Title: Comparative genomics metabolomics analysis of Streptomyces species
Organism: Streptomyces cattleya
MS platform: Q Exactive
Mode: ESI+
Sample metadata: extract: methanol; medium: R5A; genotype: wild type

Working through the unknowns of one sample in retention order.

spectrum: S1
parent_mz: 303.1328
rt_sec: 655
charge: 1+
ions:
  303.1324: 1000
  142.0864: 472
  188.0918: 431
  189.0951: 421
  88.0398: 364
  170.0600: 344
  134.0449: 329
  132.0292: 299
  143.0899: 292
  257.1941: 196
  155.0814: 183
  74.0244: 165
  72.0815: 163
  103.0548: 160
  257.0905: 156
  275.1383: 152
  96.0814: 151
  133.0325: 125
Precursor loses CO to 275.1383, C2H6O to 257.0905. Fragments with one fitting formula: 155.0814 C7H11N2O2+, 142.0864 C7H12NO2+, 103.0548 C8H7+, 88.0398 C3H6NO2+.

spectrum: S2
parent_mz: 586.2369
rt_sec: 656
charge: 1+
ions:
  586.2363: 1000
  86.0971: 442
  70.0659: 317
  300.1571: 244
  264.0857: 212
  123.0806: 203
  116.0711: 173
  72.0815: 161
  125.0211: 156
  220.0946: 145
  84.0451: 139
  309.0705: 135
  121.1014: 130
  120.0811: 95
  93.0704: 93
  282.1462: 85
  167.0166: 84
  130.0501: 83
Fragments with one fitting formula: 130.0501 C5H8NO3+, 123.0806 C8H11O+, 121.1014 C9H13+, 120.0811 C8H10N+, 116.0711 C5H10NO2+, 93.0704 C7H9+, 86.0971 C5H12N+. Commonly read as 120.0811 (phenylalanine immonium), 86.0971 (leucine or isoleucine immonium), though other structures fit.

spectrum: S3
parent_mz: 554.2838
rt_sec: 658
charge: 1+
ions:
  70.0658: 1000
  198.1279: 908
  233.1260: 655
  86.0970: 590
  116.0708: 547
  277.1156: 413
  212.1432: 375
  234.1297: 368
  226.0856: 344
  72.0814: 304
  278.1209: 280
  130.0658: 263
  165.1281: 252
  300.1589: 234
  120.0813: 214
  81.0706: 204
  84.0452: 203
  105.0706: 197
Fragments with one fitting formula: 165.1281 C11H17O+, 130.0658 C9H8N+, 120.0813 C8H10N+, 116.0708 C5H10NO2+, 86.0970 C5H12N+. Commonly read as 130.0658 (indole methylene), 120.0813 (phenylalanine immonium), 86.0970 (leucine or isoleucine immonium), though other structures fit.

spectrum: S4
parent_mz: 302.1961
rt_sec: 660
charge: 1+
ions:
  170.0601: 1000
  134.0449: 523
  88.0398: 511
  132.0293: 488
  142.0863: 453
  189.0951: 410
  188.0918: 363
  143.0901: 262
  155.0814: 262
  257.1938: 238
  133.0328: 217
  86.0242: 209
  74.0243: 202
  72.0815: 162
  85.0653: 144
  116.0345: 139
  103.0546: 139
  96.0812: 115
C15H28NO5+; most likely C15H27NO5 as [M+H]+. No structure assigned. Estimated probability 0.83.
Peak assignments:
- m/z 188.0918 C8H14NO4+
- m/z 142.0863 C7H12NO2+
- m/z 134.0449 C4H8NO4+
- m/z 132.0293 C4H6NO4+
- m/z 116.0345 C4H6NO3+
- m/z 103.0546 C8H7+
- m/z 96.0812 C6H10N+
- m/z 88.0398 C3H6NO2+
- m/z 86.0242 C3H4NO2+
- m/z 85.0653 C5H9O+
- m/z 74.0243 C2H4NO2+
- m/z 72.0815 C4H10N+

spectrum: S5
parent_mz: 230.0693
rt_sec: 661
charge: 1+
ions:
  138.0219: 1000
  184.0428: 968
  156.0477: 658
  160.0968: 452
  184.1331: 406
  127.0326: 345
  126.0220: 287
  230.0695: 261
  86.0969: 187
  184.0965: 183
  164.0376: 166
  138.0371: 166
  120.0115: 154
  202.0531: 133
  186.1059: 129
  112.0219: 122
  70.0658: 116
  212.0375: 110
Likely TES, O=S(=O)(O)CCNC(CO)(CO)CO (C6H15NO6S, [M+H]+). Some main peaks are unassigned, so the spectrum may be mixed.

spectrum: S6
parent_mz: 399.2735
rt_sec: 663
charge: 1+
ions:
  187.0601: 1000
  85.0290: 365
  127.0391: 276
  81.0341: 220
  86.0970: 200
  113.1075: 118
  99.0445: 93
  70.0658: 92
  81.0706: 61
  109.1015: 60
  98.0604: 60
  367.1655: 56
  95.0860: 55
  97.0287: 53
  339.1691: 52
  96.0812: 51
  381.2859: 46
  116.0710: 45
Fragments with one fitting formula: 127.0391 C6H7O3+, 113.1075 C6H13N2+, 109.1015 C8H13+, 99.0445 C5H7O2+, 98.0604 C5H8NO+, 97.0287 C5H5O2+, 96.0812 C6H10N+, 95.0860 C7H11+, 86.0970 C5H12N+, 85.0290 C4H5O2+, 81.0341 C5H5O+. Commonly read as 86.0970 (leucine or isoleucine immonium), though other structures fit.

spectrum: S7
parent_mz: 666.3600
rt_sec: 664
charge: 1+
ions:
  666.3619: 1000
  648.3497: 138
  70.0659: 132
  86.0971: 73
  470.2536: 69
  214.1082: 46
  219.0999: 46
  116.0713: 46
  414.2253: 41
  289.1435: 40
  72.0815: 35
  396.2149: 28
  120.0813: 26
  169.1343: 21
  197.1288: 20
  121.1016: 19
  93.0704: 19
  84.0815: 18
Precursor loses H2O to 648.3497. Fragments with one fitting formula: 169.1343 C9H17N2O+, 121.1016 C9H13+, 120.0813 C8H10N+, 116.0713 C5H10NO2+, 93.0704 C7H9+. Commonly read as 120.0813 (phenylalanine immonium), though other structures fit.

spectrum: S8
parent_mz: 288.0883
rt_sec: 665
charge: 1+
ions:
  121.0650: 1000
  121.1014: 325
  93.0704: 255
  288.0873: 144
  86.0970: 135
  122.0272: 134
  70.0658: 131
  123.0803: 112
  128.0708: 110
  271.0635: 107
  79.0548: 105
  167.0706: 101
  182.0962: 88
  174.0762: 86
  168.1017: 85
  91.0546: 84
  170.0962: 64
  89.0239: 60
Fragments with one fitting formula: 174.0762 C7H12NO4+, 167.0706 C9H11O3+, 128.0708 C6H10NO2+, 123.0803 C8H11O+, 121.1014 C9H13+, 121.0650 C8H9O+, 93.0704 C7H9+, 91.0546 C7H7+, 89.0239 C3H5O3+, 86.0970 C5H12N+, 79.0548 C6H7+.

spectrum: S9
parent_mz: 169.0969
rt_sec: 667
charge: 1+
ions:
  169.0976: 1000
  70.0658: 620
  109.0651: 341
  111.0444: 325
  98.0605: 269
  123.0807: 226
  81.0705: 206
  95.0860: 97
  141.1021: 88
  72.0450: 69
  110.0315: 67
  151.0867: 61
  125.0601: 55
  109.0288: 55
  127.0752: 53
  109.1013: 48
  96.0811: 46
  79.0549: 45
[M+H]+ of C8H12N2O2; best candidate, uncertain: Cyclo(-Ala-Pro), CC1N=C(O)C2CCCN2C1=O. Estimated probability 0.61.
Chance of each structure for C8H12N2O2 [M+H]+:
- Cyclo(-Ala-Pro), CC1N=C(O)C2CCCN2C1=O 0.61
- not listed 0.39
Peak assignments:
- m/z 169.0976 precursor
- m/z 151.0867 C8H11N2O+
- m/z 141.1021 C7H13N2O+
- m/z 127.0752 C7H11O2+
- m/z 125.0601 C7H9O2+
- m/z 111.0444 C6H7O2+
- m/z 109.0651 C7H9O+
- m/z 109.0288 C6H5O2+
- m/z 98.0605 C5H8NO+
- m/z 96.0811 C6H10N+
- m/z 95.0860 C7H11+
- m/z 81.0705 C6H9+
- m/z 79.0549 C6H7+
- m/z 72.0450 C3H6NO+
- m/z 70.0658 C4H8N+

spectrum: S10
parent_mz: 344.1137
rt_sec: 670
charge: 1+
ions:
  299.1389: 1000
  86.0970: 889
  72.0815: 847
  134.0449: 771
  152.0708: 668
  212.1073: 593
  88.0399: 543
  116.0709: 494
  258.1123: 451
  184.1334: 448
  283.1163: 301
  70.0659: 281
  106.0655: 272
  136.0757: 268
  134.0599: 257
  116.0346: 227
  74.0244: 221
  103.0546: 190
Fragments with one fitting formula: 152.0708 C8H10NO2+, 136.0757 C8H10NO+, 134.0599 C8H8NO+, 116.0709 C5H10NO2+, 116.0346 C4H6NO3+, 106.0655 C7H8N+, 103.0546 C8H7+, 88.0399 C3H6NO2+, 86.0970 C5H12N+. Commonly read as 136.0757 (tyrosine immonium), 86.0970 (leucine or isoleucine immonium), though other structures fit.

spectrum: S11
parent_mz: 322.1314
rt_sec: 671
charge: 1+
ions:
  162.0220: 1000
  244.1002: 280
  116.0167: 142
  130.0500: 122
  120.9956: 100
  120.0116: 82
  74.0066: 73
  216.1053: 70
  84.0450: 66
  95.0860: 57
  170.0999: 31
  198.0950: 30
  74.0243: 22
Ion formula probably C13H24NO6S+. Estimated probability 0.51.
Peak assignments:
- m/z 244.1002 C11H18NO3S+
- m/z 216.1053 C10H18NO2S+
- m/z 162.0220 C5H8NO3S+
- m/z 130.0500 C5H8NO3+
- m/z 120.9956 C3H5O3S+
- m/z 120.0116 C3H6NO2S+
- m/z 116.0167 C4H6NOS+
- m/z 95.0860 C7H11+
- m/z 84.0450 C4H6NO+
- m/z 74.0066 C2H4NS+

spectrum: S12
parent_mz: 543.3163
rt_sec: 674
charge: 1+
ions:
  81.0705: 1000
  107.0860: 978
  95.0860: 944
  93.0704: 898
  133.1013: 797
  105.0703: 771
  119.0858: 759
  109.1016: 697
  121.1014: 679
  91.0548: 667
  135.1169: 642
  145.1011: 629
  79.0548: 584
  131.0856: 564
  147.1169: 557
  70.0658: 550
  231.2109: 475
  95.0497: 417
Fragments with one fitting formula: 147.1169 C11H15+, 145.1011 C11H13+, 135.1169 C10H15+, 133.1013 C10H13+, 131.0856 C10H11+, 121.1014 C9H13+, 119.0858 C9H11+, 109.1016 C8H13+, 107.0860 C8H11+, 105.0703 C8H9+, 95.0860 C7H11+, 95.0497 C6H7O+, 93.0704 C7H9+, 91.0548 C7H7+, 81.0705 C6H9+, 79.0548 C6H7+. Commonly read as 91.0548 (benzyl or tropylium), though other structures fit.

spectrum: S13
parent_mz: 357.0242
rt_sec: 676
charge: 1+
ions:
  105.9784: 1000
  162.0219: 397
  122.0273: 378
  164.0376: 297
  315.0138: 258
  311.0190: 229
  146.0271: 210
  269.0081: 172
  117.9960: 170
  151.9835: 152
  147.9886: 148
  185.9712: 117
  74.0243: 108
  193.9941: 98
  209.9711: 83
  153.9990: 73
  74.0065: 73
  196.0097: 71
[M+H]+ of C10H16N2O6S3; a weak lead is CC(=O)NC(CSSSCC(NC(C)=O)C(=O)O)C(=O)O or something close to it. Class: Carboxylic acids and derivatives. Estimated probability 0.50.
Chance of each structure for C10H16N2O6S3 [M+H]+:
- CC(=O)NC(CSSSCC(NC(C)=O)C(=O)O)C(=O)O 0.43
- not listed 0.57
Peak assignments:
- m/z 315.0138 C8H15N2O5S3+
- m/z 311.0190 C9H15N2O4S3+
- m/z 269.0081 C7H13N2O3S3+
- m/z 209.9711 C5H8NO2S3+
- m/z 196.0097 C5H10NO3S2+
- m/z 193.9941 C5H8NO3S2+
- m/z 164.0376 C5H10NO3S+
- m/z 162.0219 C5H8NO3S+
- m/z 153.9990 C3H8NO2S2+
- m/z 151.9835 C3H6NO2S2+
- m/z 146.0271 C5H8NO2S+
- m/z 122.0273 C3H8NO2S+
- m/z 117.9960 C3H4NO2S+
- m/z 105.9784 C2H4NS2+
- m/z 74.0243 C2H4NO2+
- m/z 74.0065 C2H4NS+

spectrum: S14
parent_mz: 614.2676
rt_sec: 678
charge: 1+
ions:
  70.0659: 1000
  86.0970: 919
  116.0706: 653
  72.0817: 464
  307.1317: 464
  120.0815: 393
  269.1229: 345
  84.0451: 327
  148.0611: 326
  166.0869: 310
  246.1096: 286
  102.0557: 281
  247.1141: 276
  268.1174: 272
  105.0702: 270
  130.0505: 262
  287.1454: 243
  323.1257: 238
Fragments with one fitting formula: 166.0869 C9H12NO2+, 148.0611 C5H10NO4+, 130.0505 C5H8NO3+, 116.0706 C5H10NO2+, 105.0702 C8H9+, 86.0970 C5H12N+. Commonly read as 86.0970 (leucine or isoleucine immonium), though other structures fit.

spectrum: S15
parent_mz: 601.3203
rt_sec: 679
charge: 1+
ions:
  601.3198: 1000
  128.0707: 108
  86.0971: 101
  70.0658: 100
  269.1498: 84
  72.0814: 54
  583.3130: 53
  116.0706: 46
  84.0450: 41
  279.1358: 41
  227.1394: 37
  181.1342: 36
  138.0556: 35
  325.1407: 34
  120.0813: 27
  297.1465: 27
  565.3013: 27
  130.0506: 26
Precursor loses 2 H2O to 565.3013. Fragments with one fitting formula: 138.0556 C7H8NO2+, 128.0707 C6H10NO2+, 120.0813 C8H10N+, 116.0706 C5H10NO2+, 84.0450 C4H6NO+. Commonly read as 120.0813 (phenylalanine immonium), 84.0450 (glutamate or glutamine fragment), though other structures fit.

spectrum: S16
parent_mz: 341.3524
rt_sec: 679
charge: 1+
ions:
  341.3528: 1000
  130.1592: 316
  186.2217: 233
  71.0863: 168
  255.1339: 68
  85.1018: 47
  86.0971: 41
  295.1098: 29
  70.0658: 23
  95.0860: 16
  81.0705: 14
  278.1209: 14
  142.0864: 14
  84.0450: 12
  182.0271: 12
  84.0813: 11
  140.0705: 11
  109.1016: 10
[M+H]+ of C21H44N2O; a weak lead is 1-dodecyl-3-octylurea, CCCCCCCCCCCCNC(=O)NCCCCCCCC or something close to it. Class: Organic carbonic acids and derivatives. Estimated probability 0.69.
Chance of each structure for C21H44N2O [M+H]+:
- 1-dodecyl-3-octylurea, CCCCCCCCCCCCNC(=O)NCCCCCCCC 0.69
- 1-dodecyl-3-(2,2,3,3-tetramethylbutyl)urea, CCCCCCCCCCCCNC(=O)NCC(C)(C)C(C)(C)C 0.04
- not listed 0.27
Peak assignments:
- m/z 341.3528 precursor
- m/z 186.2217 C12H28N+
- m/z 130.1592 C8H20N+
- m/z 95.0860 C7H11+
- m/z 86.0971 C5H12N+
- m/z 85.1018 C6H13+
- m/z 81.0705 C6H9+
- m/z 71.0863 C5H11+
- m/z 70.0658 C4H8N+

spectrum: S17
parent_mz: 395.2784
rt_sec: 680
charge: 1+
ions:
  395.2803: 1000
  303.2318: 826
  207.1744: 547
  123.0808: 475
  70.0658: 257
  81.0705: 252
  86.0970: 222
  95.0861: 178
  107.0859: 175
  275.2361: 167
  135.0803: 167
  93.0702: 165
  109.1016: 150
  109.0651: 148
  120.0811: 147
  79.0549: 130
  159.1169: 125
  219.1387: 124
Fragments with one fitting formula: 159.1169 C12H15+, 135.0803 C9H11O+, 123.0808 C8H11O+, 120.0811 C8H10N+, 109.1016 C8H13+, 109.0651 C7H9O+, 107.0859 C8H11+, 95.0861 C7H11+, 93.0702 C7H9+, 86.0970 C5H12N+, 81.0705 C6H9+. Commonly read as 120.0811 (phenylalanine immonium), 86.0970 (leucine or isoleucine immonium), though other structures fit.

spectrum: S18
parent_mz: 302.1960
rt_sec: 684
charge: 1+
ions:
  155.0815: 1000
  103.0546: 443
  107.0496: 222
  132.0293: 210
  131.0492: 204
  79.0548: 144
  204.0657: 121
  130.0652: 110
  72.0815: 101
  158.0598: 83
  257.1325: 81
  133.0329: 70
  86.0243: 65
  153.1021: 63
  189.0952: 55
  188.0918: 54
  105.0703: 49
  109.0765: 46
Ion formula probably C15H28NO5+. This spectrum alone may not be enough to confirm it. Estimated probability 0.66.
Peak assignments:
- m/z 188.0918 C8H14NO4+
- m/z 158.0598 C10H8NO+
- m/z 132.0293 C4H6NO4+
- m/z 131.0492 C9H7O+
- m/z 130.0652 C9H8N+
- m/z 107.0496 C7H7O+
- m/z 105.0703 C8H9+
- m/z 103.0546 C8H7+
- m/z 86.0243 C3H4NO2+
- m/z 79.0548 C6H7+
- m/z 72.0815 C4H10N+

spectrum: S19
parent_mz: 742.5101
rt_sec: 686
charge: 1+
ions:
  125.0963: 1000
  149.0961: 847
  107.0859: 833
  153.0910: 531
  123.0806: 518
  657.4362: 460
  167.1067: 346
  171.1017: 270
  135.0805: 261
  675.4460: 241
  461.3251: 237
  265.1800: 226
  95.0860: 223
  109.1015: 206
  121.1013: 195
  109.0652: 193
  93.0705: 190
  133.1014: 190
[M+NH4]+ of C40H68O11; best candidate, uncertain: Nigericin, COC1CC(CC2CCC(C)C(C(C)C(=O)O)O2)OC2(OC(C)(C3CCC(C)(C4OC(C5OC(O)(CO)C(C)CC5C)CC4C)O3)CC2C)C1C. Estimated probability 0.53.
Chance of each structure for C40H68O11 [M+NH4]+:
- Nigericin, COC1CC(CC2CCC(C)C(C(C)C(=O)O)O2)OC2(OC(C)(C3CCC(C)(C4OC(C5OC(O)(CO)C(C)CC5C)CC4C)O3)CC2C)C1C 0.53
- Abierixin, COC1CC(CC(O)CCC(C)C=C(C)C(=O)O)OC2(OC(C)(C3CCC(C)(C4OC(C5OC(O)(CO)C(C)CC5C)CC4C)O3)CC2C)C1C 0.12
- CC1CC(C)C(O)(CO)OC1C1CC(C)C(C2(C)CCC(C3(C)CC(C)C4(OC(CC5CCC(C)C(C(C)C(=O)O)O5)CC(CO)C4C)O3)O2)O1 0.04
- not listed 0.31
Peak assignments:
- m/z 675.4460 C39H63O9+
- m/z 657.4362 C39H61O8+
- m/z 265.1800 C16H25O3+
- m/z 171.1017 C9H15O3+
- m/z 167.1067 C10H15O2+
- m/z 153.0910 C9H13O2+
- m/z 149.0961 C10H13O+
- m/z 135.0805 C9H11O+
- m/z 133.1014 C10H13+
- m/z 125.0963 C8H13O+
- m/z 123.0806 C8H11O+
- m/z 121.1013 C9H13+
- m/z 109.1015 C8H13+
- m/z 109.0652 C7H9O+
- m/z 107.0859 C8H11+
- m/z 95.0860 C7H11+
- m/z 93.0705 C7H9+

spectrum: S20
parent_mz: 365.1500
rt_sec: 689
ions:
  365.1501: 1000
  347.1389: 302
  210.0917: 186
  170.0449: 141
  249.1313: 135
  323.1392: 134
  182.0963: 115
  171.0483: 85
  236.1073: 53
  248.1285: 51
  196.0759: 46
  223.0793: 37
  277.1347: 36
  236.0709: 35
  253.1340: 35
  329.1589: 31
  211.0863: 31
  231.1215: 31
C21H21N2O4+; most likely C21H20N2O4 as [M+H]+. No structure assigned. Estimated probability 0.84.
Peak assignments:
- m/z 365.1501 precursor
- m/z 347.1389 C21H19N2O3+
- m/z 323.1392 C19H19N2O3+
- m/z 277.1347 C18H17N2O+
- m/z 253.1340 C16H17N2O+
- m/z 236.1073 C16H14NO+
- m/z 236.0709 C15H10NO2+
- m/z 211.0863 C13H11N2O+
- m/z 210.0917 C14H12NO+
- m/z 196.0759 C13H10NO+
- m/z 182.0963 C13H12N+
- m/z 170.0449 C7H8NO4+

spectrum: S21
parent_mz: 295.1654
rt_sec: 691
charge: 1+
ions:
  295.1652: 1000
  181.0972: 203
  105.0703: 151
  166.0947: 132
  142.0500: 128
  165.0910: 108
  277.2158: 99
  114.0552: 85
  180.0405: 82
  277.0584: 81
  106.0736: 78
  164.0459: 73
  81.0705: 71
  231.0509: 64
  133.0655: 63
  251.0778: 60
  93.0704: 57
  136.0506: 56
Formula candidates: C15H23N2O4+ (score 0.38, explains 63%). Fragments with one fitting formula: 142.0500 C6H8NO3+, 114.0552 C5H8NO2+, 105.0703 C8H9+, 93.0704 C7H9+, 81.0705 C6H9+.

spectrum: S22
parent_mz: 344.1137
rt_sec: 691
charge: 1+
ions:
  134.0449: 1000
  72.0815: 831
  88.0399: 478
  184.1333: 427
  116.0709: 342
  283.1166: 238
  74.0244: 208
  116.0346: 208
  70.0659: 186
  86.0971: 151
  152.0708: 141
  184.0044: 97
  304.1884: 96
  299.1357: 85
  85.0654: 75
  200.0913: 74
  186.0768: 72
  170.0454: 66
Fragments with one fitting formula: 170.0454 C7H8NO4+, 152.0708 C8H10NO2+, 116.0709 C5H10NO2+, 116.0346 C4H6NO3+, 88.0399 C3H6NO2+, 85.0654 C5H9O+.

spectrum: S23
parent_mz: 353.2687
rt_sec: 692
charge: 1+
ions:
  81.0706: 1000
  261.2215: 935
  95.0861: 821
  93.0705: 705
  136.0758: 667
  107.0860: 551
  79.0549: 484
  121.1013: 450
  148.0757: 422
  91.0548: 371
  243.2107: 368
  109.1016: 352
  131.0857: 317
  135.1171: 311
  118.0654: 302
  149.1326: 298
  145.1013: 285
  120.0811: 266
Fragments with one fitting formula: 149.1326 C11H17+, 145.1013 C11H13+, 136.0758 C8H10NO+, 135.1171 C10H15+, 131.0857 C10H11+, 121.1013 C9H13+, 120.0811 C8H10N+, 118.0654 C8H8N+, 109.1016 C8H13+, 107.0860 C8H11+, 95.0861 C7H11+, 93.0705 C7H9+, 91.0548 C7H7+. Commonly read as 136.0758 (tyrosine immonium), 120.0811 (phenylalanine immonium), 91.0548 (benzyl or tropylium), though other structures fit.

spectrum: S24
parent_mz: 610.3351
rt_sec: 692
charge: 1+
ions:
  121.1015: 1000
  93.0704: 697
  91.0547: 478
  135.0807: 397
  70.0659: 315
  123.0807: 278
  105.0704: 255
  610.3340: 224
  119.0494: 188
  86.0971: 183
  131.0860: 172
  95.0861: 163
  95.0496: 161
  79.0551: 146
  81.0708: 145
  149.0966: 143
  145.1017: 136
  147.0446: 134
Ion formula probably C35H48NO8+. Estimated probability 0.79.
Peak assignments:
- m/z 610.3340 precursor
- m/z 149.0966 C10H13O+
- m/z 147.0446 C9H7O2+
- m/z 145.1017 C11H13+
- m/z 135.0807 C9H11O+
- m/z 131.0860 C10H11+
- m/z 123.0807 C8H11O+
- m/z 121.1015 C9H13+
- m/z 119.0494 C8H7O+
- m/z 105.0704 C8H9+
- m/z 95.0861 C7H11+
- m/z 95.0496 C6H7O+
- m/z 93.0704 C7H9+
- m/z 91.0547 C7H7+
- m/z 86.0971 C5H12N+
- m/z 81.0708 C6H9+
- m/z 79.0551 C6H7+
- m/z 70.0659 C4H8N+

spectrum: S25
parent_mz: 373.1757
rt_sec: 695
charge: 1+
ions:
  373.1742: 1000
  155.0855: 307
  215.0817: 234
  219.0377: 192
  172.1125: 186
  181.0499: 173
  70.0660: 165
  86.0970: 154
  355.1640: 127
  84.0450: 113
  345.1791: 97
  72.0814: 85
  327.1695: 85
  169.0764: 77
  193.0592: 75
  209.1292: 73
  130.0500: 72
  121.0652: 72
Fragments with one fitting formula: 172.1125 C12H14N+, 155.0855 C12H11+, 130.0500 C5H8NO3+, 121.0652 C8H9O+, 86.0970 C5H12N+, 72.0814 C4H10N+. Commonly read as 86.0970 (leucine or isoleucine immonium), though other structures fit.
